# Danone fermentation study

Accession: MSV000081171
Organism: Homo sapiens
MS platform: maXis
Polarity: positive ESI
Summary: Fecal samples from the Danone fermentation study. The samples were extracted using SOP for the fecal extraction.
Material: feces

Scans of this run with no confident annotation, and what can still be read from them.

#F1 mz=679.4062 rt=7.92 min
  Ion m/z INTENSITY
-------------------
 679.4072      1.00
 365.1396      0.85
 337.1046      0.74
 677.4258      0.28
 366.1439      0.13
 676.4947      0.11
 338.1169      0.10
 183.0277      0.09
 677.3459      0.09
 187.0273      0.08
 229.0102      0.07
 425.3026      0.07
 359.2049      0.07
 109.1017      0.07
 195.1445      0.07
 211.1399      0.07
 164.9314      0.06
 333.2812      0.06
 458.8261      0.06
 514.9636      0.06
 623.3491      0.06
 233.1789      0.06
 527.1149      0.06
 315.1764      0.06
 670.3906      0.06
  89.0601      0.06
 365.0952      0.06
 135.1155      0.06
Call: Best ion formula, uncertain: C37H59O11+. A better scan would help confirm this.

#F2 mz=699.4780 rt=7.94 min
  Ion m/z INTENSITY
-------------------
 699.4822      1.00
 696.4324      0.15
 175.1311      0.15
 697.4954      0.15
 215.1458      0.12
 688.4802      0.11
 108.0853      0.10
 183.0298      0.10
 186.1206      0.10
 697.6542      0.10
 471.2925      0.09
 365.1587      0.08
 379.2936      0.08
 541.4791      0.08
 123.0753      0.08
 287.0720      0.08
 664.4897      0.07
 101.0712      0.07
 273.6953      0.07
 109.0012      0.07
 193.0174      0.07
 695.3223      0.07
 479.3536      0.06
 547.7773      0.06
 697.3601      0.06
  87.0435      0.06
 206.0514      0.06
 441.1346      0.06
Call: Best ion formula, uncertain: C40H68NaO8+. Another ion of the same compound would help confirm this.

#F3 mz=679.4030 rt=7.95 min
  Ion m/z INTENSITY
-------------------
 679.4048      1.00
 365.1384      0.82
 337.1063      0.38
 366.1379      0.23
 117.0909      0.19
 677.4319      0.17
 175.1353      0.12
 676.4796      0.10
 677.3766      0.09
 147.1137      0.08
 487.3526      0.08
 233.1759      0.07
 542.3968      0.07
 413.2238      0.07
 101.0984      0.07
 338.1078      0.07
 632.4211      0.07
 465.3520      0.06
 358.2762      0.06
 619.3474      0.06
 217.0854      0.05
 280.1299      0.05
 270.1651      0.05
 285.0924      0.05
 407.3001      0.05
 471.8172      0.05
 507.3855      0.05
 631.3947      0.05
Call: Best ion formula, uncertain: C37H59O11+. A better scan would help confirm this. Confidence 0.78.
Assigned peaks: m/z 117.0909 C6H13O2+; m/z 217.0854 C13H13O3+; m/z 337.1063 C20H17O5+; m/z 365.1384 C22H21O5+; m/z 407.3001 C21H43O7+; m/z 465.3520 C35H45+; m/z 619.3474 C34H51O10+ loss of C3H8O; m/z 679.4048 precursor

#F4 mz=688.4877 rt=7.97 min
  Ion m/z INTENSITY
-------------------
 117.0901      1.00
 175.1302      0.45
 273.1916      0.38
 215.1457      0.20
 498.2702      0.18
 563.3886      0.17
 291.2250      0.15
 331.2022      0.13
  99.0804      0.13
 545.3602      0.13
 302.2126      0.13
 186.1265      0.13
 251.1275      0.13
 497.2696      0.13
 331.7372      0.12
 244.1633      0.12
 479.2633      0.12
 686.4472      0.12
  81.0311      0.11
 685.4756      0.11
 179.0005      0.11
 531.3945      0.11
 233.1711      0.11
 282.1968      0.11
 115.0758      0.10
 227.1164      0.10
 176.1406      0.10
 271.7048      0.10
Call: Low-mass fragments fit 115.0758 C6H11O2+, 99.0804 C6H11O+.

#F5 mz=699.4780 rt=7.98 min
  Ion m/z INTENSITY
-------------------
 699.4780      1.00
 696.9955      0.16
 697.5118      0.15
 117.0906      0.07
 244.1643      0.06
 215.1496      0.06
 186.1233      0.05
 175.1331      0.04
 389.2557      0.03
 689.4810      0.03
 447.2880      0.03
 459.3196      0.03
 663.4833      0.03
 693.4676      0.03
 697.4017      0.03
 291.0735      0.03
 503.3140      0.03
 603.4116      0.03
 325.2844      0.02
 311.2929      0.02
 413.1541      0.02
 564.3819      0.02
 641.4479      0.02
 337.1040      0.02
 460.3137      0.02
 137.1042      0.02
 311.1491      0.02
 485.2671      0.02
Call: Best ion formula, uncertain: C40H68NaO8+. Another ion of the same compound would help confirm this.

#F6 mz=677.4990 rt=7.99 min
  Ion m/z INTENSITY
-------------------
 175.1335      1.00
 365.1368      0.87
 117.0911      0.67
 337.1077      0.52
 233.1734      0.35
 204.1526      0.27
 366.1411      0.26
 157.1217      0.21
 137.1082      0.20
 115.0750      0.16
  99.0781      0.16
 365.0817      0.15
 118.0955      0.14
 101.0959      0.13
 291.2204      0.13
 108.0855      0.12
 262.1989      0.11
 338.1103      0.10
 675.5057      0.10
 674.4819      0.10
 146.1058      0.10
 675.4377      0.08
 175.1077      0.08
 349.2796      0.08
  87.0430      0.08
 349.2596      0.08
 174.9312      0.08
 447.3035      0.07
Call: Best ion formula, uncertain: C40H69O8+. A better scan would help confirm this.

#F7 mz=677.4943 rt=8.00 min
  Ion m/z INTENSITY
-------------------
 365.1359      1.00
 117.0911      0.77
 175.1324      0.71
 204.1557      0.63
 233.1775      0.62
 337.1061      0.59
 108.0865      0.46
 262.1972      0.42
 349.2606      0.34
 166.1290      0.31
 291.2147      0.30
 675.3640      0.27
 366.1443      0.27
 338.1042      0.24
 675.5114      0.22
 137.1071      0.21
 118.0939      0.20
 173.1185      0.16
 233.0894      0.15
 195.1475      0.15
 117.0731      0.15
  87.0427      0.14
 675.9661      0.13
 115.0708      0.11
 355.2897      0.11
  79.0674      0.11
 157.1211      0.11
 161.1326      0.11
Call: Low-mass fragments fit 161.1326 C12H17+, 137.1071 C8H13N2+, 117.0911 C6H13O2+.

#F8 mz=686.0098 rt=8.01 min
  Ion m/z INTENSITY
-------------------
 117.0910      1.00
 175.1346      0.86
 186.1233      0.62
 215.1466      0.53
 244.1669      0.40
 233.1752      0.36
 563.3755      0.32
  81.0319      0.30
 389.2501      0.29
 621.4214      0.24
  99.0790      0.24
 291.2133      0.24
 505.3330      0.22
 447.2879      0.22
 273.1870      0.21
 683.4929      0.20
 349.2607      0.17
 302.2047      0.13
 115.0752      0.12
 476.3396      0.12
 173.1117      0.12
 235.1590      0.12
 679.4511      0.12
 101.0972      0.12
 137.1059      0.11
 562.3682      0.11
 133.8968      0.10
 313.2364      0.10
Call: Low-mass fragments fit 117.0910 C6H13O2+, 115.0752 C6H11O2+.

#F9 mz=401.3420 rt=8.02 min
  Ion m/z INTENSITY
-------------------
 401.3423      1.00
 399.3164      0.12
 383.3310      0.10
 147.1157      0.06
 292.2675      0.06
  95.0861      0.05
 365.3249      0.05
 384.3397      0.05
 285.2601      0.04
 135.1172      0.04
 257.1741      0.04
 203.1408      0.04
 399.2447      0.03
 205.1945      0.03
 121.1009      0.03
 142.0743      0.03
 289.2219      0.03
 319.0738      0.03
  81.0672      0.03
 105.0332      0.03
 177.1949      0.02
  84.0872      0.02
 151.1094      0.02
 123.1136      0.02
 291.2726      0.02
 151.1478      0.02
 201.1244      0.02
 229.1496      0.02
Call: Ion C27H45O2+, likely [M+H]+ of C27H44O2; structure open.

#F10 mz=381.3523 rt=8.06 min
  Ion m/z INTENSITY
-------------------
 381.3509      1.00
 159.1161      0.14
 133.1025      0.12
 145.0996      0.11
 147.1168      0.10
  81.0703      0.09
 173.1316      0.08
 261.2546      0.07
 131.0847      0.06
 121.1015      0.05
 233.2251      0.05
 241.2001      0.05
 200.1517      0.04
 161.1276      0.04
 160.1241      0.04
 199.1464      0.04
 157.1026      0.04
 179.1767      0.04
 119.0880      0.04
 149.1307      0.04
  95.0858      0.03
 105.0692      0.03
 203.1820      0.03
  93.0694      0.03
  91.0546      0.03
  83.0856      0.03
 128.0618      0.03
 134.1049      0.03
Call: Best ion formula, uncertain: C28H45+. A better scan would help confirm this.

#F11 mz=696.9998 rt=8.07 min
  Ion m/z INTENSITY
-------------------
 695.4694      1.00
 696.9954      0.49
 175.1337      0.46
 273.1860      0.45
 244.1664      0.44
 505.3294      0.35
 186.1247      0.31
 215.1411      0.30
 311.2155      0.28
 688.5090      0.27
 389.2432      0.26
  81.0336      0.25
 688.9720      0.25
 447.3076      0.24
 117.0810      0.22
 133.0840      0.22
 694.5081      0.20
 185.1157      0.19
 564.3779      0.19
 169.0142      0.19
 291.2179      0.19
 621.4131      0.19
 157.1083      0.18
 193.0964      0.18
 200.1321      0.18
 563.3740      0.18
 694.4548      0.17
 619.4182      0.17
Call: Low-mass fragments fit 157.1083 C6H13N4O+, 81.0336 C5H5O+.

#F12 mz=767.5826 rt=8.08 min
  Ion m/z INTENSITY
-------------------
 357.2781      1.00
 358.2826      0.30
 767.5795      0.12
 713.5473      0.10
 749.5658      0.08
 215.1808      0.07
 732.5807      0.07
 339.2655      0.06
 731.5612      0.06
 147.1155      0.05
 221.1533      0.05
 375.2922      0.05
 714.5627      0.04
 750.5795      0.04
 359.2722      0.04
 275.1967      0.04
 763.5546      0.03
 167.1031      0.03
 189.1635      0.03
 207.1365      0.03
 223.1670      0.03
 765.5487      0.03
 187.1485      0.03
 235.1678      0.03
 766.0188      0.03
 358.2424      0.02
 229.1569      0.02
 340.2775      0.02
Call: [M+H]+ of C48H78O7; a weak lead is CC(CCC(=O)OC(=O)CCC(C)C1CCC2C3C(O)CC4CC(O)CCC4(C)C3CCC12C)C1CCC2C3C(O)CC4CC(O)CCC4(C)C3CCC12C or something close to it. Class: Steroids and steroid derivatives. A better scan would help confirm this. Confidence 0.69.
Assigned peaks: m/z 221.1533 C14H21O2+; m/z 357.2781 C24H37O2+; m/z 731.5612 C48H75O5+ loss of 2 H2O; m/z 767.5795 precursor

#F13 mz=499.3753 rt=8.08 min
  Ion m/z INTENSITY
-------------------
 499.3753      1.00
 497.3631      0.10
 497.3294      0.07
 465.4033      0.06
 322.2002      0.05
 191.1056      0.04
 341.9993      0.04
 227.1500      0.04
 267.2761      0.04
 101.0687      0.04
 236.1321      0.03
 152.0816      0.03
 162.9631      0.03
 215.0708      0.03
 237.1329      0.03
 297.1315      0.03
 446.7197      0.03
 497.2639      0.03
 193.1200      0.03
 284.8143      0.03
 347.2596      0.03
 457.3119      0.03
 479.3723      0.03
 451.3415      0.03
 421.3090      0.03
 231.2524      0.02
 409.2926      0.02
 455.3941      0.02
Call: Best ion formula, uncertain: C30H52NaO4+.

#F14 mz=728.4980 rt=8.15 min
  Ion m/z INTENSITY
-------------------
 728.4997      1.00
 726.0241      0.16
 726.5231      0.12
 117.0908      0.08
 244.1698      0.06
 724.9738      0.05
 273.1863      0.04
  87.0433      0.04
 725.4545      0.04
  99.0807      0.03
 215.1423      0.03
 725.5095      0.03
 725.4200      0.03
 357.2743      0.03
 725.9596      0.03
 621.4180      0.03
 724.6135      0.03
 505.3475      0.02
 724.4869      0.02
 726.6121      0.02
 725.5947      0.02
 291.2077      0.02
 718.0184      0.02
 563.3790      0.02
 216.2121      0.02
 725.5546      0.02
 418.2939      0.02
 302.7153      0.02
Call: Low-mass fragments fit 117.0908 C6H13O2+, 99.0807 C6H11O+.

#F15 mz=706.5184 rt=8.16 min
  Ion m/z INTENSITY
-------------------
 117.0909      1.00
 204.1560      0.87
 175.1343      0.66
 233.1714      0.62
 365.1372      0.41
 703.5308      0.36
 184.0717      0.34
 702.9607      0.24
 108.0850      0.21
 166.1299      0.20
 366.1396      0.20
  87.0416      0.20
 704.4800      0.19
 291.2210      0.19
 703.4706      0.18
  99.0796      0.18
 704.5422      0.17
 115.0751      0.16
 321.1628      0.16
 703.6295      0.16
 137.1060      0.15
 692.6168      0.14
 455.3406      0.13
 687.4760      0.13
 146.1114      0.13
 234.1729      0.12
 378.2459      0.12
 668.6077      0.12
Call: Low-mass fragments fit 117.0909 C6H13O2+, 115.0751 C6H11O2+.

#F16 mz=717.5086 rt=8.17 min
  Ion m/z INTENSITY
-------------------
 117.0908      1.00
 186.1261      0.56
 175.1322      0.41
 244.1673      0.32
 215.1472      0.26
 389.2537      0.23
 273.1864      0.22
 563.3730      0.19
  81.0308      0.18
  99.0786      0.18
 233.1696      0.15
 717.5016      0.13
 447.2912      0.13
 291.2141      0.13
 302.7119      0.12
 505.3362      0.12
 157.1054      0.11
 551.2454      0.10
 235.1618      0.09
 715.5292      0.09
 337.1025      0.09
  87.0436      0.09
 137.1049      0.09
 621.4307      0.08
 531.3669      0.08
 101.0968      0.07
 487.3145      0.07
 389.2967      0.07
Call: Low-mass fragments fit 117.0908 C6H13O2+, 87.0436 C4H7O2+.

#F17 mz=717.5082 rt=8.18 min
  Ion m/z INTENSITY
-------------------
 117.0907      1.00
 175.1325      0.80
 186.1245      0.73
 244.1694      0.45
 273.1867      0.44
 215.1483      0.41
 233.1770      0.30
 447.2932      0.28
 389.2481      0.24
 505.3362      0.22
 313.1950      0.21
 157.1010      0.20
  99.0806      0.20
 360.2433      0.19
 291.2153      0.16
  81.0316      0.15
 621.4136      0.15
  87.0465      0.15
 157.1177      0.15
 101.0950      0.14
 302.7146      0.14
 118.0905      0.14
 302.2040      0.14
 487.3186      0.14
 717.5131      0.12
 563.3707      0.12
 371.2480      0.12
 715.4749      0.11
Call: Low-mass fragments fit 157.1010 C12H13+, 117.0907 C6H13O2+, 99.0806 C6H11O+.

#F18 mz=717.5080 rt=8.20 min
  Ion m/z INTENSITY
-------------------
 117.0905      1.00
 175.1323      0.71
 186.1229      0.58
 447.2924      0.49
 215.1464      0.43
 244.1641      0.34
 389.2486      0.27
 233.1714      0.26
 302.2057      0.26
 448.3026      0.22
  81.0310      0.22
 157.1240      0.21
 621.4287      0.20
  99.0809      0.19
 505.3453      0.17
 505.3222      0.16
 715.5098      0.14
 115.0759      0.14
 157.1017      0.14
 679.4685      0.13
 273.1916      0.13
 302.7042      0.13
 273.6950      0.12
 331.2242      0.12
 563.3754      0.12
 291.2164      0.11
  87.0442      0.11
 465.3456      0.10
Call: Low-mass fragments fit 157.1017 C12H13+, 115.0759 C6H11O2+, 99.0809 C6H11O+, 87.0442 C4H7O2+.

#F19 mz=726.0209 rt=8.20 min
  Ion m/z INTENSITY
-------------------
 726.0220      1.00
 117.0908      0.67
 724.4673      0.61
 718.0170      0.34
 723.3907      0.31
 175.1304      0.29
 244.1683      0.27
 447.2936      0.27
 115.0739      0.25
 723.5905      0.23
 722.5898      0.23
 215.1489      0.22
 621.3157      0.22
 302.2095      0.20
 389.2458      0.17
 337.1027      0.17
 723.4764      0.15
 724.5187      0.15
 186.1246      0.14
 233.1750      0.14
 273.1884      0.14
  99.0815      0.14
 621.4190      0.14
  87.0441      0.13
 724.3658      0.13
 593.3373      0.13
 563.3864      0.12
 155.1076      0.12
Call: Low-mass fragments fit 117.0908 C6H13O2+, 87.0441 C4H7O2+.
